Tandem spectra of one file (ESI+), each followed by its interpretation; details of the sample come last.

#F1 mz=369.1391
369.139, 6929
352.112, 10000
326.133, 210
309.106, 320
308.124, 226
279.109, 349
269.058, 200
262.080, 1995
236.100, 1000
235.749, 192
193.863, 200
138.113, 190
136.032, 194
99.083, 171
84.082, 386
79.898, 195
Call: Formula candidates: C13H22N4NaO7+ (73% of fragment height). Observed at 42 s.

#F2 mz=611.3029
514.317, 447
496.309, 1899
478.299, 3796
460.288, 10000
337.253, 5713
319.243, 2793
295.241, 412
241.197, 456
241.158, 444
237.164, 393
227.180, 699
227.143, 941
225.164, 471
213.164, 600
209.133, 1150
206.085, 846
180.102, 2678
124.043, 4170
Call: Ion formula probably C27H43N6O10+. The call may need more than this one scan. Observed at 372 s.

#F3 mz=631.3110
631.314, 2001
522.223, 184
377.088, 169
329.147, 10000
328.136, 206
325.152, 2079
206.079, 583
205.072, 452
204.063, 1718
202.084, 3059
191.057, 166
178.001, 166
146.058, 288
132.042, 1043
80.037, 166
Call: Ion formula probably C33H44N4NaO7+. (p = 0.51). Observed at 387 s.
Structure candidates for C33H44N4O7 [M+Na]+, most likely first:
CCC1=C(C)C(Cc2[nH]c(Cc3[nH]c(CC4NC(=O)C(C)=C4CCO)c(C)c3CCC(=O)O)c(CCC(=O)O)c2C)NC1=O 0.25
something else 0.75
Annotated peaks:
132.042 C6H7NNaO+
202.084 C10H13NNaO2+
206.079 C9H13NNaO3+
631.314 C33H44N4NaO7+ precursor

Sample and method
Species: Mus musculus
MS platform: Q Exactive
Sample metadata: method: C18 reverse phase, positive ESI, Q Exactive; material: feces; extract: methanol-water (4:1); health: healthy
Dataset: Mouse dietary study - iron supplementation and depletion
